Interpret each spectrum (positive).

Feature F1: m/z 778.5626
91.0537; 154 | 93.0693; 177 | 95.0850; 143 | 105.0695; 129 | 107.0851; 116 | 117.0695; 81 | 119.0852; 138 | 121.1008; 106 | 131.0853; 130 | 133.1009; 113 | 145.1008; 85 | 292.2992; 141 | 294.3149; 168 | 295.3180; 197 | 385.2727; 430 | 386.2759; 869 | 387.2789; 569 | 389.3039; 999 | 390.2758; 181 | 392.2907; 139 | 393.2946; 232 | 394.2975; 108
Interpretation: Low-mass fragments fit 145.1008 C11H13+, 133.1009 C10H13+, 131.0853 C10H11+, 121.1008 C9H13+, 119.0852 C9H11+, 117.0695 C9H9+, 107.0851 C8H11+, 105.0695 C8H9+, 95.0850 C7H11+, 93.0693 C7H9+, 91.0537 C7H7+. Commonly read as 91.0537 (benzyl or tropylium), though other structures fit. Formula: undetermined. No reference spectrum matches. Retention 1276 s.

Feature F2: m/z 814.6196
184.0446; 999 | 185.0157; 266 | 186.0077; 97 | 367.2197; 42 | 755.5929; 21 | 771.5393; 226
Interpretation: Ion formula probably C46H87NO8P+. What was isolated is the M+2 isotope of that ion. Retention 1282 s.

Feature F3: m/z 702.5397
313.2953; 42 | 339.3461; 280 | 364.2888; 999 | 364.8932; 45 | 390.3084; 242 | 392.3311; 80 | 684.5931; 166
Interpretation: Ion formula probably C39H77NO7P+. This scan alone may not settle the call. Retention 1292 s.

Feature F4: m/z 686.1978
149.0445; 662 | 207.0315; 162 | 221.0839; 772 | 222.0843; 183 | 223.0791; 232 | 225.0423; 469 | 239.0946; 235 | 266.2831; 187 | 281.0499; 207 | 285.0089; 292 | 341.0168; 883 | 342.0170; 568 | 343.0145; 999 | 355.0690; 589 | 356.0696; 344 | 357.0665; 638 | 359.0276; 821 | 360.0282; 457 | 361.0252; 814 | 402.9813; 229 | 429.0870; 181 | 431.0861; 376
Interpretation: Low-mass fragments fit 149.0445 C5H9O5+. Formula: undetermined. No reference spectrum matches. Retention 1293 s.

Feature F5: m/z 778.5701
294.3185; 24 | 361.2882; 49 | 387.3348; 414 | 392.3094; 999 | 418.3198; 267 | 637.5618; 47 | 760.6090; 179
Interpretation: The ion is C45H81NO7P+. This scan alone may not settle the call. Retention 1300 s.

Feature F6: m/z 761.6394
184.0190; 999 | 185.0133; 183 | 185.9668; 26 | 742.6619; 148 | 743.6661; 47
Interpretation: Ion formula probably C43H88N2O6P+. What was isolated is the M+2 isotope of that ion. Retention 1307 s.

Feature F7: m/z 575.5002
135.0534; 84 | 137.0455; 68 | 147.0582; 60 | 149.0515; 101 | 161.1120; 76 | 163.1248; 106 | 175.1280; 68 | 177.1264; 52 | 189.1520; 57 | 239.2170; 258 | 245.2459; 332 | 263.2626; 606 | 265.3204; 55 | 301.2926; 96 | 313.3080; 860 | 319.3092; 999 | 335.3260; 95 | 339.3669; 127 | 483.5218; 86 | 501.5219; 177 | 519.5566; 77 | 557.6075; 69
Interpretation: Ion formula probably C37H67O4+. This scan alone may not settle the call. Retention 1331 s.

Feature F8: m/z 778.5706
294.3128; 23 | 359.2649; 24 | 387.3374; 311 | 392.3293; 999 C28H42N+ | 420.3441; 106 | 760.6318; 164
Interpretation: The ion is C45H81NO7P+. Likely class: Glycerophospholipids. This scan alone may not settle the call. Retention 1332 s.

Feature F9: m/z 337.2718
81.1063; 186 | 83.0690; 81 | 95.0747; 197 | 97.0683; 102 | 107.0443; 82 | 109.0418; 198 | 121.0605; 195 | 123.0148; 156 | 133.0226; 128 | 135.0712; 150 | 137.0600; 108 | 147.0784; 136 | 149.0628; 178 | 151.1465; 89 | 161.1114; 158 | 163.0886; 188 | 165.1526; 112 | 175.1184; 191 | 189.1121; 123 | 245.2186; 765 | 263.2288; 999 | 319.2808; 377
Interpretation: Ion formula probably C21H37O3+. Much of the strong signal is not assigned to this ion. Retention 1333 s.

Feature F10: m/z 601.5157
93.0695; 77 C7H9+ | 95.0851; 354 C7H11+ | 97.1008; 120 C7H13+ | 107.0852; 86 C8H11+ | 109.1009; 245 C8H13+ | 121.1009; 190 C9H13+ | 123.1166; 157 C9H15+ | 133.1010; 59 C10H13+ | 135.1167; 178 C10H15+ | 137.1323; 92 C10H17+ | 147.1167; 56 C11H15+ | 149.1323; 114 C11H17+ | 151.1479; 57 C11H19+ | 161.1322; 56 C12H17+ | 163.1479; 75 C12H19+ | 245.2261; 65 C18H29+ | 263.2366; 188 C18H31O+ | 265.2521; 91 C18H33O+ | 527.4819; 129 C36H63O2+ (loss of C3H6O2) | 545.4922; 195 C36H65O3+ (loss of C3H4O) | 546.4954; 57 | 601.5181; 999 precursor
Interpretation: Ion formula probably C39H69O4+. Retention 1334 s.

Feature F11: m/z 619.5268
95.0851; 195 C7H11+ | 97.1007; 131 C7H13+ | 109.1008; 169 C8H13+ | 111.1165; 81 C8H15+ | 121.1008; 119 C9H13+ | 123.1165; 114 C9H15+ | 135.1166; 115 C10H15+ | 137.1322; 77 C10H17+ | 147.1165; 71 C11H15+ | 149.1322; 80 C11H17+ | 151.1478; 59 C11H19+ | 161.1321; 65 C12H17+ | 163.1478; 63 C12H19+ | 175.1477; 59 C13H19+ | 263.2364; 82 C18H31O+ | 337.2732; 75 C21H37O3+ | 339.2883; 59 C21H39O3+ | 509.4704; 88 C36H61O+ | 527.4813; 571 C36H63O2+ (loss of C3H8O3) | 545.4918; 607 C36H65O3+ (loss of C3H6O2) | 601.5177; 449 C39H69O4+ (loss of H2O) | 619.5280; 999 precursor
Interpretation: Likely formula C39H70O5 ([M+H]+, ion C39H71O5+). Retention 1337 s.

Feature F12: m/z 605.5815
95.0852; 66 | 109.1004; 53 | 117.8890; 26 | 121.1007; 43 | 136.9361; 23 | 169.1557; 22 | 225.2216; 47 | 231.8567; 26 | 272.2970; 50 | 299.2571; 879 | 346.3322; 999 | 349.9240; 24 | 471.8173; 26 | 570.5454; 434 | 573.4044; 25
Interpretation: Losses from the precursor: H2O + NH3 to 570.5454. Low-mass fragments fit 109.1004 C8H13+, 95.0852 C7H11+. Formula: undetermined. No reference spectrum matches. Retention 1347 s.

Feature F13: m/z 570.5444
93.0694; 33 C7H9+ | 95.0851; 246 C7H11+ | 96.0917; 25 | 97.1010; 63 C7H13+ | 107.0852; 30 C8H11+ | 109.1009; 156 C8H13+ | 111.1170; 36 C8H15+ | 121.1009; 117 C9H13+ | 123.1167; 88 C9H15+ | 135.1167; 117 C10H15+ | 137.1323; 42 C10H17+ | 139.1115; 19 C9H15O+ | 149.1323; 57 C11H17+ | 151.1479; 21 C11H19+ | 158.1918; 20 | 172.2075; 25 | 207.2103; 21 C15H27+ | 225.2209; 151 C15H29O+ | 254.2855; 82 | 272.2960; 161 | 299.2574; 21 C18H35O3+ | 570.5462; 999 precursor
Interpretation: Ion formula probably C35H72NO4+. This scan alone may not settle the call. Retention 1348 s.

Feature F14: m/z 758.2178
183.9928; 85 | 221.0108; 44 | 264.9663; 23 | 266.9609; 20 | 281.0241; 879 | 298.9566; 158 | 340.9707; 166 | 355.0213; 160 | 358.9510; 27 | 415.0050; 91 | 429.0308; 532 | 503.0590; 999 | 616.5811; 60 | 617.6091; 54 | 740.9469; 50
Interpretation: Reads as siloxane background ion. This scan alone may not settle the call. Retention 1355 s.

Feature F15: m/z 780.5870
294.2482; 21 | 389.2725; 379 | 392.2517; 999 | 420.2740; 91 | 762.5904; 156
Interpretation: The ion is C45H83NO7P+. This scan alone may not settle the call. Retention 1360 s.

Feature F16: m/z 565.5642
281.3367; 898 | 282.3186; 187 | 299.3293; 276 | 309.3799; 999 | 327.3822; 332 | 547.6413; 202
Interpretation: The ion is C36H73N2O2+. This scan alone may not settle the call. Much of the strong signal is not assigned to this ion. Retention 1361 s.

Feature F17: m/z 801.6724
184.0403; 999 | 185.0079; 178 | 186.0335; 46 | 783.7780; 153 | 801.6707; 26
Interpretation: Ion formula probably C46H92N2O6P+. What was isolated is the M+2 isotope of that ion. Retention 1366 s.

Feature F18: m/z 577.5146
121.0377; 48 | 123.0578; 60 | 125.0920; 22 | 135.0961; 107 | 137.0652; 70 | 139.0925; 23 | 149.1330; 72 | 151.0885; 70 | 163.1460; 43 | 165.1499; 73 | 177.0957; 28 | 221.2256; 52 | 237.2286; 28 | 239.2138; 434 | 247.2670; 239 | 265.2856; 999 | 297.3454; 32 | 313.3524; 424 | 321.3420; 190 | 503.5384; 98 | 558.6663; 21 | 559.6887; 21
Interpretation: The ion is C37H69O4+. This scan alone may not settle the call. Retention 1386 s.

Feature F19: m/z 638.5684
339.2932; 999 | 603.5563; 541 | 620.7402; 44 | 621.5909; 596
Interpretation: Ion formula probably C39H76NO5+. Retention 1387 s.

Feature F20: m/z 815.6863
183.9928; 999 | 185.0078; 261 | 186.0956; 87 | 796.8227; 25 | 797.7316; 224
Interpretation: Ion formula probably C47H94N2O6P+. What was isolated is the M+2 isotope of that ion. Retention 1395 s.

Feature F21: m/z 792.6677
252.2685; 129 C17H34N+ | 264.2681; 999 C18H34N+ | 265.2714; 133 | 282.2788; 132 C18H36NO+ | 612.6076; 27 | 614.6224; 48 C42H80NO+ | 630.6178; 27
Interpretation: Probably HexCer 42:2;O2, C48H91NO8, as [M+H-H2O]+. Retention 1396 s.

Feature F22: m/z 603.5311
93.0693; 88 C7H9+ | 95.0850; 513 C7H11+ | 97.1007; 234 C7H13+ | 107.0852; 100 C8H11+ | 109.1008; 374 C8H13+ | 111.1164; 109 C8H15+ | 121.1008; 244 C9H13+ | 123.1165; 202 C9H15+ | 135.1165; 243 C10H15+ | 137.1321; 103 C10H17+ | 149.1321; 147 C11H17+ | 163.1477; 75 C12H19+ | 224.2367; 133 | 236.2368; 999 | 237.2400; 541 | 247.2414; 94 C18H31+ | 254.2471; 220 | 255.2506; 108 | 263.2363; 150 C18H31O+ | 264.2679; 174 | 265.2531; 190 | 603.5325; 939 precursor
Interpretation: The ion is C39H71O4+. Likely class: Glycerolipids. Retention 1398 s.

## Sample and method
Organism or sample type: Homo sapiens
Acquired on: LTQ Velos ETD
Method: LC-MS/MS lipidomics positive mode
Clinical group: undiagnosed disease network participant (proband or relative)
Material: blood plasma
Dataset: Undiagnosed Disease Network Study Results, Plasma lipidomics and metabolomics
